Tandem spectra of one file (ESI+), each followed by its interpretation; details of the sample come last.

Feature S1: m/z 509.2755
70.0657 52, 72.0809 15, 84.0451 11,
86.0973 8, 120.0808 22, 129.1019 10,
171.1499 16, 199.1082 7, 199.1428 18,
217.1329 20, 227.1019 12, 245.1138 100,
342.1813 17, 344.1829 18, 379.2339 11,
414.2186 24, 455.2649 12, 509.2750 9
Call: By mass alone: 171.1499 C9H19N2O+, 120.0808 C8H10N+, 86.0973 C5H12N+, 84.0451 C4H6NO+, 72.0809 C4H10N+, 70.0657 C4H8N+. Often a marker: 120.0808 (phenylalanine immonium), 70.0657 (proline immonium); isomers are possible. Retention 5.3 min.

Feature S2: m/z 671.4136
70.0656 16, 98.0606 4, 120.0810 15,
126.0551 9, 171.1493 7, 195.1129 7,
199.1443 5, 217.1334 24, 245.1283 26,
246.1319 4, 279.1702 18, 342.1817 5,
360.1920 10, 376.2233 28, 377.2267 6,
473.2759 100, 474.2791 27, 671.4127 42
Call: [M+H]+ of C35H54N6O7; a weak lead is CC(C)CC(NC(=O)C(Cc1ccccc1)NC(=O)C1CCCN1C(=O)C1CCCN1C(=O)C(NC(=O)C(N)C(C)C)C(C)C)C(=O)O or something close to it. Confidence 0.58. Retention 5.8 min.
Possible structures for C35H54N6O7 [M+H]+ (probability): 58% CC(C)CC(NC(=O)C(Cc1ccccc1)NC(=O)C1CCCN1C(=O)C1CCCN1C(=O)C(NC(=O)C(N)C(C)C)C(C)C)C(=O)O | 5% CCC(C)C(NC(=O)C(Cc1ccccc1)NC(=O)C1CCCN1C(=O)C1CCCN1C(=O)C(NC(=O)C(N)C(C)C)C(C)C)C(=O)O (in silico) | 37% something else
Peak assignments: 70.0656: C4H8N+ | 98.0606: C5H8NO+ | 120.0810: C8H10N+ | 126.0551: C6H8NO2+ | 171.1493: C9H19N2O+ | 195.1129: C10H15N2O2+ | 199.1443: C10H19N2O2+ | 217.1334: C13H17N2O+ | 245.1283: C14H17N2O2+ | 279.1702: C15H23N2O3+ | 342.1817: C19H24N3O3+ | 360.1920: C19H26N3O4+ | 376.2233: C20H30N3O4+ | 671.4127: C35H55N6O7+ (precursor)

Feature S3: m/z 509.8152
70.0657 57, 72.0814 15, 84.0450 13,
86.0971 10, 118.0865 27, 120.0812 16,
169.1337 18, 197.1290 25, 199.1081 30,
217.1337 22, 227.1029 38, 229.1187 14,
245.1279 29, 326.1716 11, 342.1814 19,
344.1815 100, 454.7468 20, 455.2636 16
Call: By mass alone: 120.0812 C8H10N+, 118.0865 C5H12NO2+, 86.0971 C5H12N+, 84.0450 C4H6NO+, 72.0814 C4H10N+, 70.0657 C4H8N+. Often a marker: 120.0812 (phenylalanine immonium), 70.0657 (proline immonium); isomers are possible. Retention 5.5 min.

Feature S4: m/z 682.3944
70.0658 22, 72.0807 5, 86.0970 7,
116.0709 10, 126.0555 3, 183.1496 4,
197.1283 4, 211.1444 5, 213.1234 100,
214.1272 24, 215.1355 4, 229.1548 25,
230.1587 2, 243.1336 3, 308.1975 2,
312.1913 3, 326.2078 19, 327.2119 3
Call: By mass alone: 116.0709 C5H10NO2+, 86.0970 C5H12N+, 72.0807 C4H10N+, 70.0658 C4H8N+. Often a marker: 70.0658 (proline immonium); isomers are possible. Retention 5.6 min.

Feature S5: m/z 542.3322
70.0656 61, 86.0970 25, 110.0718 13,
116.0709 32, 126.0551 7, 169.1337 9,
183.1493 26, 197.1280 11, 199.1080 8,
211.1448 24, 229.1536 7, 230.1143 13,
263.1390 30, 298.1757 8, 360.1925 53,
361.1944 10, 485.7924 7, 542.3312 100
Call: By mass alone: 116.0709 C5H10NO2+, 86.0970 C5H12N+, 70.0656 C4H8N+. Often a marker: 86.0970 (leucine or isoleucine immonium), 70.0656 (proline immonium); isomers are possible. Retention 5.5 min.

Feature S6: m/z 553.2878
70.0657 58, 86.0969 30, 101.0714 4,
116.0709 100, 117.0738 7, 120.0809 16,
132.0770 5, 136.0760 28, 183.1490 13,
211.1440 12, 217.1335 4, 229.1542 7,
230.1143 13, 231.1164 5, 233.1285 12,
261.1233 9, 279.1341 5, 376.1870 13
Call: By mass alone: 120.0809 C8H10N+, 116.0709 C5H10NO2+, 86.0969 C5H12N+, 70.0657 C4H8N+. Often a marker: 120.0809 (phenylalanine immonium), 86.0969 (leucine or isoleucine immonium), 70.0657 (proline immonium); isomers are possible. Retention 5.5 min.

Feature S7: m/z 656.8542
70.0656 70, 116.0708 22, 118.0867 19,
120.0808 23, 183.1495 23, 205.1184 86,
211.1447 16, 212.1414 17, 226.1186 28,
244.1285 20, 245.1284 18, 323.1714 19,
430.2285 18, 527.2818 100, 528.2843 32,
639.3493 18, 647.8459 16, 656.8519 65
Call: By mass alone: 120.0808 C8H10N+, 118.0867 C5H12NO2+, 116.0708 C5H10NO2+, 70.0656 C4H8N+. Often a marker: 120.0808 (phenylalanine immonium), 70.0656 (proline immonium); isomers are possible. Retention 5.8 min.

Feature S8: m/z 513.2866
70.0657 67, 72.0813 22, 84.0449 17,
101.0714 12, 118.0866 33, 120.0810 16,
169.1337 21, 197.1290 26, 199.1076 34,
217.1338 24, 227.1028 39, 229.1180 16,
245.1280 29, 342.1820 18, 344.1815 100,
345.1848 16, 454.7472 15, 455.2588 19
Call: By mass alone: 120.0810 C8H10N+, 118.0866 C5H12NO2+, 101.0714 C4H9N2O+, 84.0449 C4H6NO+, 72.0813 C4H10N+, 70.0657 C4H8N+. Often a marker: 120.0810 (phenylalanine immonium), 84.0449 (glutamate or glutamine fragment), 70.0657 (proline immonium); isomers are possible. Retention 5.8 min.

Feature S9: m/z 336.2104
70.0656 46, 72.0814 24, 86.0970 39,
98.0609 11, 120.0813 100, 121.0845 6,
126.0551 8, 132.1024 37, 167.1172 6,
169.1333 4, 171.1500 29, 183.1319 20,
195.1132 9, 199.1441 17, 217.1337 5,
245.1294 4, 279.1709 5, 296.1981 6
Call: By mass alone: 171.1500 C9H19N2O+, 120.0813 C8H10N+, 98.0609 C5H8NO+, 86.0970 C5H12N+, 72.0814 C4H10N+, 70.0656 C4H8N+. Often a marker: 120.0813 (phenylalanine immonium), 86.0970 (leucine or isoleucine immonium), 70.0656 (proline immonium); isomers are possible. Formula candidates: C18H30N3OS+ (score 0.21, explains 61%); C19H31NO2P+ (score 0.11, explains 57%). Retention 5.8 min.

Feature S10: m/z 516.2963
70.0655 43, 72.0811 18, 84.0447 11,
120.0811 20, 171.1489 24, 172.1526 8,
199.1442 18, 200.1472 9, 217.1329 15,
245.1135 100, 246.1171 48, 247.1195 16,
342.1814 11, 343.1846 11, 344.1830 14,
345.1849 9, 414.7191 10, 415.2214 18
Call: By mass alone: 120.0811 C8H10N+, 84.0447 C4H6NO+, 72.0811 C4H10N+, 70.0655 C4H8N+. Often a marker: 120.0811 (phenylalanine immonium), 70.0655 (proline immonium); isomers are possible. Retention 5.4 min.

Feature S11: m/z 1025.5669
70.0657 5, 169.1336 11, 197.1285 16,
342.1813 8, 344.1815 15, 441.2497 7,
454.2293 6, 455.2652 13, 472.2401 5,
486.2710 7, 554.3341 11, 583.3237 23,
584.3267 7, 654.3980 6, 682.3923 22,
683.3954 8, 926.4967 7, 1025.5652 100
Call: Tentative composition C50H77N10O13+. Confidence 0.52. Retention 5.7 min.
Peak assignments: 70.0657: C4H8N+ | 169.1336: C9H17N2O+ | 197.1285: C10H17N2O2+ | 926.4967: C45H68N9O12+ (C5H9NO lost) | 1025.5652: C50H77N10O13+ (precursor)

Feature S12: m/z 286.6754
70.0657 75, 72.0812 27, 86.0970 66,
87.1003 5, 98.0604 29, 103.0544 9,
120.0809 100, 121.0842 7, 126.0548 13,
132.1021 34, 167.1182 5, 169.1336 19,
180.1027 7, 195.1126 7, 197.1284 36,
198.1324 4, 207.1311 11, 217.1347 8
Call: By mass alone: 86.0970 C5H12N+, 72.0812 C4H10N+, 70.0657 C4H8N+. Often a marker: 86.0970 (leucine or isoleucine immonium), 70.0657 (proline immonium); isomers are possible. Retention 5.3 min.

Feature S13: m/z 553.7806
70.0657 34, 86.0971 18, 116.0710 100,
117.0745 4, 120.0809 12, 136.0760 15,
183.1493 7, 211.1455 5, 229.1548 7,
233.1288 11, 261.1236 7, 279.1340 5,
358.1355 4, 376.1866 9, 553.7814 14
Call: By mass alone: 120.0809 C8H10N+, 116.0710 C5H10NO2+, 86.0971 C5H12N+, 70.0657 C4H8N+. Often a marker: 86.0971 (leucine or isoleucine immonium), 70.0657 (proline immonium); isomers are possible. Retention 5.6 min.

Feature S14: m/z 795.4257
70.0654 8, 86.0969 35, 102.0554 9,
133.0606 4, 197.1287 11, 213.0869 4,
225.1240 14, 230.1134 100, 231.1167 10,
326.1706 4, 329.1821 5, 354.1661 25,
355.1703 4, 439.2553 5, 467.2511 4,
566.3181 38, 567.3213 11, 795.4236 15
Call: Tentative composition C36H59N8O12+. Confidence 0.58. Retention 5.3 min.
Peak assignments: 70.0654: C4H8N+ | 86.0969: C5H12N+ | 102.0554: C4H8NO2+ | 197.1287: C10H17N2O2+ | 213.0869: C9H13N2O4+ | 225.1240: C11H17N2O3+ | 230.1134: C9H16N3O4+ | 326.1706: C15H24N3O5+ | 795.4236: C36H59N8O12+ (precursor)

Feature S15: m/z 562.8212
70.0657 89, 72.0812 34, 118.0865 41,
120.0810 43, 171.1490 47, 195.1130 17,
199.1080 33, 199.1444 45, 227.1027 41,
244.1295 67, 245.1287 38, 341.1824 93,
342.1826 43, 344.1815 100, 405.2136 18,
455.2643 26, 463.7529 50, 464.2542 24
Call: By mass alone: 120.0810 C8H10N+, 118.0865 C5H12NO2+, 72.0812 C4H10N+, 70.0657 C4H8N+. Often a marker: 120.0810 (phenylalanine immonium), 70.0657 (proline immonium); isomers are possible. Retention 5.7 min.

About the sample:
Organism or sample type: Burkholderia
Mass spectrometer: impact
This injection: extract: solid-phase extraction; medium: LB; time: 48 h
Data set: Burkholderia trimethoprim LB
